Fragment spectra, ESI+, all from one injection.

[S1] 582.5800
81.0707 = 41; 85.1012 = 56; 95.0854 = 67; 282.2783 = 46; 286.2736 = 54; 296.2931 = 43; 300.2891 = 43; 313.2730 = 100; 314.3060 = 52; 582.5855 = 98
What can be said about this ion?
Ranked ion formulas (unconfirmed): C37H76NO3+ 0.69. Top candidate: [M+H]+ of C37H75NO3. Assuming C37H76NO3+: fragments: 314.3060 C19H40NO2+, 313.2730 C19H37O3+, 300.2891 C18H38NO2+, 296.2931 C19H38NO+, 286.2736 C17H36NO2+, 282.2783 C18H36NO+, 95.0854 C7H11+, 85.1012 C6H13+, 81.0707 C6H9+. Observed at 8.2 min.

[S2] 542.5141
81.0708 = 11 "C6H9+"; 95.0856 = 14 "C7H11+"; 264.2688 = 15 "C18H34N+"; 268.2635 = 22 "C17H34NO+"; 282.2790 = 25 "C18H36NO+"; 286.2738 = 30 "C17H36NO2+"; 300.2888 = 30 "C18H38NO2+"; 524.5031 = 30 "C33H66NO3+ (loss of H2O)"; 525.5066 = 11; 542.5132 = 100 "C33H68NO4+ precursor"
Annotation?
Likely formula C33H67NO4 ([M+H]+, ion C33H68NO4+). Likely class: Sphingolipids. Observed at 8.2 min.

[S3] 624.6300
83.0857 = 9 "C6H11+"; 88.0758 = 10 "C4H10NO+"; 95.0856 = 11 "C7H11+"; 97.1014 = 10 "C7H13+"; 102.0925 = 8 "C5H12NO+"; 311.2937 = 71 "C20H39O2+"; 312.2975 = 22; 340.3577 = 90 "C22H46NO+"; 341.3607 = 21; 624.6296 = 100 "C40H82NO3+ precursor"
What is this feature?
Tentatively 2-[2-hydroxyethyl(octadecyl)amino]ethyl octadecanoate, CCCCCCCCCCCCCCCCCCN(CCO)CCOC(=O)CCCCCCCCCCCCCCCCC or a related isomer (C40H81NO3, [M+H]+). Likely class: Fatty Acyls. Observed at 8.2 min.
Chance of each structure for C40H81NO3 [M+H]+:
  2-[2-hydroxyethyl(octadecyl)amino]ethyl octadecanoate, CCCCCCCCCCCCCCCCCCN(CCO)CCOC(=O)CCCCCCCCCCCCCCCCC (0.67)
  something else (0.33)

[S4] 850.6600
81.0700 = 13 "C6H9+"; 83.0857 = 22 "C6H11+"; 86.0966 = 50 "C5H12N+"; 95.0856 = 15 "C7H11+"; 97.1013 = 21 "C7H13+"; 146.9818 = 55; 184.0733 = 100 "C5H15NO4P+"; 791.5920 = 40 "C47H84O7P+ (loss of C3H9N)"; 792.5960 = 26 "C46H83NO7P+ (loss of C4H10)"; 850.6703 = 34 "C50H93NO7P+ precursor"
Best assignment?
A weak lead: PC O-42:5, C50H92NO7P, [M+H]+. Observed at 8.2 min.

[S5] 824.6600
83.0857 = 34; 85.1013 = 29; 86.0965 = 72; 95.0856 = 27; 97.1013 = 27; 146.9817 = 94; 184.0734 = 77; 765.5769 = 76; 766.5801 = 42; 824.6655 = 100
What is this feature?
Small ions: 97.1013 C7H13+, 95.0856 C7H11+, 86.0965 C5H12N+, 85.1013 C6H13+, 83.0857 C6H11+. Observed at 8.2 min.

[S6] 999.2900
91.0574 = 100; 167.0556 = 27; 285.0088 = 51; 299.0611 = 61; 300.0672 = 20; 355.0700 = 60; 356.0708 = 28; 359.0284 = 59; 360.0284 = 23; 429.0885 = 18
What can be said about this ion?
Likely siloxane background ion. Observed at 8.3 min.

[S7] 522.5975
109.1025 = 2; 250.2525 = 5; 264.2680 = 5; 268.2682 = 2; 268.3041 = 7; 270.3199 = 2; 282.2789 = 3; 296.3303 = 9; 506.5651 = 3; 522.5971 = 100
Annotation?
The ion is C36H76N+. Observed at 8.4 min.

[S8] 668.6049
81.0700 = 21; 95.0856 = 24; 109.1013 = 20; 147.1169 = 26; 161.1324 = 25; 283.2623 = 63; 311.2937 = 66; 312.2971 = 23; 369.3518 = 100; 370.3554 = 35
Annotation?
Small ions: 161.1324 C12H17+, 147.1169 C11H15+, 109.1013 C8H13+, 95.0856 C7H11+, 81.0700 C6H9+. Observed at 8.4 min.

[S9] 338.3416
81.0700 = 36 "C6H9+"; 83.0856 = 60 "C6H11+"; 95.0856 = 39 "C7H11+"; 97.1012 = 65 "C7H13+"; 109.1011 = 30 "C8H13+"; 111.1168 = 34 "C8H15+"; 135.1185 = 34; 303.3037 = 35 "C22H39+ (loss of H2O + NH3)"; 321.3148 = 41 "C22H41O+ (loss of NH3)"; 338.3414 = 100 "C22H44NO+ precursor"
Best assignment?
Likely formula C22H43NO ([M+H]+, ion C22H44NO+). Likely class: Fatty Acyls. Observed at 8.5 min.

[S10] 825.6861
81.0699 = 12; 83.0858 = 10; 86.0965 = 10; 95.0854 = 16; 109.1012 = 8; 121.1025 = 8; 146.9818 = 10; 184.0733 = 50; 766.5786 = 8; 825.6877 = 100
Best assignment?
Small ions: 121.1025 C9H13+, 109.1012 C8H13+, 95.0854 C7H11+, 86.0965 C5H12N+, 83.0858 C6H11+, 81.0699 C6H9+. Observed at 8.5 min.

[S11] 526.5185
95.0864 = 13 "C7H11+"; 268.2633 = 48 "C17H34NO+"; 270.2792 = 34 "C17H36NO+"; 282.2831 = 15; 284.2992 = 34; 286.2731 = 55 "C17H36NO2+"; 287.2807 = 13; 300.2892 = 28 "C18H38NO2+"; 508.4257 = 21; 526.5176 = 100 "C33H68NO3+ precursor"
What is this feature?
Ion formula probably C33H68NO3+. Observed at 8.6 min.

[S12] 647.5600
81.0700 = 5 "C6H9+"; 83.0863 = 2 "C6H11+"; 95.0856 = 4 "C7H11+"; 97.1021 = 3 "C7H13+"; 109.1023 = 2 "C8H13+"; 111.1181 = 2 "C8H15+"; 147.1176 = 1 "C11H15+"; 264.2729 = 3; 341.3112 = 3; 647.5579 = 100 "C39H76NaO5+ precursor"
Identity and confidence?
Ion formula probably C39H76NaO5+. Likely class: Glycerolipids. Observed at 8.6 min.

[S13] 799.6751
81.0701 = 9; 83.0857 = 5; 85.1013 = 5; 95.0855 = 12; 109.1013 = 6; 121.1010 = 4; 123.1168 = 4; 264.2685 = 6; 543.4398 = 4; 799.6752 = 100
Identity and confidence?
Small ions: 123.1168 C9H15+, 109.1013 C8H13+, 95.0855 C7H11+, 85.1013 C6H13+, 83.0857 C6H11+, 81.0701 C6H9+. Observed at 8.7 min.

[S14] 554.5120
81.0709 = 26 "C6H9+"; 95.0856 = 34 "C7H11+"; 109.1025 = 23 "C8H13+"; 264.2685 = 47 "C18H34N+"; 282.2790 = 69 "C18H36NO+"; 298.2740 = 30 "C18H36NO2+"; 300.2891 = 100 "C18H38NO2+"; 355.0702 = 25; 536.5041 = 36 "C34H66NO3+ (loss of H2O)"; 537.5111 = 23
Identity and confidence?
A weak lead: Cer 34:1;O3, C34H67NO4, [M+H]+. Observed at 8.7 min.

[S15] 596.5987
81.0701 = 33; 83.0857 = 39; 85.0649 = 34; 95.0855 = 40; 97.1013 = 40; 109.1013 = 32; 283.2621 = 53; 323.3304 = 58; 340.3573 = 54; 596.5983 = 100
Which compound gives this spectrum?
Small ions: 109.1013 C8H13+, 97.1013 C7H13+, 95.0855 C7H11+, 83.0857 C6H11+, 81.0701 C6H9+. Ranked ion formulas (unconfirmed): C38H78NO3+ 0.48. Observed at 8.7 min.

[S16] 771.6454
81.0702 = 10 "C6H9+"; 83.0857 = 6 "C6H11+"; 85.1013 = 5 "C6H13+"; 95.0856 = 13 "C7H11+"; 109.1013 = 8 "C8H13+"; 121.1012 = 5 "C9H13+"; 123.1167 = 5 "C9H15+"; 495.4386 = 5; 517.4225 = 5; 771.6468 = 100 "C47H88NaO6+ precursor"
Best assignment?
Likely formula C47H88O6 ([M+Na]+, ion C47H88NaO6+). Likely class: Glycerolipids. This scan alone may not settle the call. Observed at 8.7 min.

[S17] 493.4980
81.0701 = 67 "C6H9+"; 83.0857 = 72 "C6H11+"; 97.1013 = 66 "C7H13+"; 121.1027 = 59; 135.1168 = 63 "C10H15+"; 149.1346 = 59; 219.2111 = 100 "C16H27+"; 237.2214 = 95 "C16H29O+"; 253.0425 = 68; 365.1678 = 80
What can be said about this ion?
Ion formula probably C33H65O2+. Observed at 8.8 min.
Chance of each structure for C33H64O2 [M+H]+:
  heptadecyl (Z)-hexadec-9-enoate, CCCCCCC=CCCCCCCCC(=O)OCCCCCCCCCCCCCCCCC (0.17)
  something else (0.83)

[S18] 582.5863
81.0700 = 30 "C6H9+"; 95.0857 = 38 "C7H11+"; 97.1013 = 35 "C7H13+"; 109.1025 = 32 "C8H13+"; 282.2794 = 34 "C18H36NO+"; 286.2792 = 44; 296.2939 = 41 "C19H38NO+"; 300.2946 = 44; 314.3046 = 51 "C19H40NO2+"; 582.5858 = 100 "C37H76NO3+ precursor"
Identity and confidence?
Ion formula probably C37H76NO3+. The call may need more than this one scan. Observed at 8.8 min.

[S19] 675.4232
81.0708 = 4 "C6H9+"; 109.1023 = 3 "C8H13+"; 255.2312 = 4 "C16H31O2+"; 280.2632 = 10; 283.2628 = 15 "C18H35O2+"; 284.2706 = 4; 298.2791 = 4; 311.2940 = 5 "C20H39O2+"; 658.6513 = 10; 675.4232 = 100 "C40H60NaO7+ precursor"
What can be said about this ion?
Ion formula probably C40H60NaO7+. Another ion of the same compound would help confirm this. Observed at 8.9 min.

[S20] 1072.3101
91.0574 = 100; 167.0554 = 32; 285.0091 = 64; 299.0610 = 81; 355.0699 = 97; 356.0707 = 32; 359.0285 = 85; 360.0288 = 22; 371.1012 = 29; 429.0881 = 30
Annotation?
Likely siloxane background ion. Observed at 8.9 min.

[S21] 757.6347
81.0702 = 9 "C6H9+"; 83.0864 = 8 "C6H11+"; 95.0866 = 14 "C7H11+"; 109.1013 = 11 "C8H13+"; 229.0014 = 10; 299.0603 = 13; 433.2991 = 17; 434.2985 = 14; 435.3066 = 7 "C24H44NaO5+"; 757.6309 = 100 "C46H86NaO6+ precursor"
Best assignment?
The ion is C46H86NaO6+. Another ion of the same compound would help confirm this. Observed at 8.9 min.

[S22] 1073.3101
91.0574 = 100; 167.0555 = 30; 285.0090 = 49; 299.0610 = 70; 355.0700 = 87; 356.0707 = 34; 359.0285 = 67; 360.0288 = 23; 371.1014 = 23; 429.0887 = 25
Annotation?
Likely siloxane background ion. Observed at 9.0 min.

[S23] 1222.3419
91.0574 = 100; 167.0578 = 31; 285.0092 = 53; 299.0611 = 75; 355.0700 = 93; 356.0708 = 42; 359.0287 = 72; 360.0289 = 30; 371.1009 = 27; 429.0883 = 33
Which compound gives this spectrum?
Likely siloxane background ion. Observed at 9.0 min.

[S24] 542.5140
95.0864 = 11 "C7H11+"; 250.2571 = 16; 264.2722 = 12; 268.2629 = 25 "C17H34NO+"; 282.2798 = 16 "C18H36NO+"; 286.2739 = 39 "C17H36NO2+"; 300.2887 = 32 "C18H38NO2+"; 524.5039 = 27 "C33H66NO3+ (loss of H2O)"; 525.5159 = 10; 542.5129 = 100 "C33H68NO4+ precursor"
Which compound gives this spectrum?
Likely formula C33H67NO4 ([M+H]+, ion C33H68NO4+). Likely class: Sphingolipids. Observed at 9.0 min.

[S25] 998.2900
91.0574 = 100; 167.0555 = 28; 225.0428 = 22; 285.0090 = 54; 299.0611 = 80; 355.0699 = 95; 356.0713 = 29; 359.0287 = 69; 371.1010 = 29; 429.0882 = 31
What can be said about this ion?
Likely siloxane background ion. Observed at 9.0 min.

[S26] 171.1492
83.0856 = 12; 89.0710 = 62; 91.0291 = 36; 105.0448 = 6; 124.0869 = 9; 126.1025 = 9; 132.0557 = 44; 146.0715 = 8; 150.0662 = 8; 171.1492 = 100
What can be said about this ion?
Likely formula C9H18N2O ([M+H]+, ion C9H19N2O+). Observed at 9.0 min.

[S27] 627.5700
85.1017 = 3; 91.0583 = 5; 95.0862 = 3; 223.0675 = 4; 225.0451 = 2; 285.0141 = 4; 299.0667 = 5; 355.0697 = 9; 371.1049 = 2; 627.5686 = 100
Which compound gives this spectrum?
The ion is C40H76NaO3+. Another ion of the same compound would help confirm this. Observed at 9.1 min.

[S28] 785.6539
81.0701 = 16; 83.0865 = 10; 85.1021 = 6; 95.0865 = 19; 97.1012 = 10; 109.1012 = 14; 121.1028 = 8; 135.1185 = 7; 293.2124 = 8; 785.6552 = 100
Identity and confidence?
Small ions: 109.1012 C8H13+, 97.1012 C7H13+, 95.0865 C7H11+, 85.1021 C6H13+, 83.0865 C6H11+, 81.0701 C6H9+. Observed at 9.1 min.

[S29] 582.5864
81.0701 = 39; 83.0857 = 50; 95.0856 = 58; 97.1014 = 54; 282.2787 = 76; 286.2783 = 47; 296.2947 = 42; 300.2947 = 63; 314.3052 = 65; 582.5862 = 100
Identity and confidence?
Small ions: 97.1014 C7H13+, 95.0856 C7H11+, 83.0857 C6H11+, 81.0701 C6H9+. Observed at 9.2 min.

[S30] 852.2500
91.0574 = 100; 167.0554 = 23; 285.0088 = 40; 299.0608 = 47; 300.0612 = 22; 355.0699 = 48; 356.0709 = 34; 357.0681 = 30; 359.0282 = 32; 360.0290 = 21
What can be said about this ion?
Likely siloxane background ion. Observed at 9.2 min.

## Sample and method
Instrument: Q Exactive
Preparation in this study: Hair follicle extracts analysed by LC-MS/MS on a Q Exactive (untargeted); targeted detection on a triple quadrupole.
Run type: standard
Study: hair follicles propimycin detection
Keywords: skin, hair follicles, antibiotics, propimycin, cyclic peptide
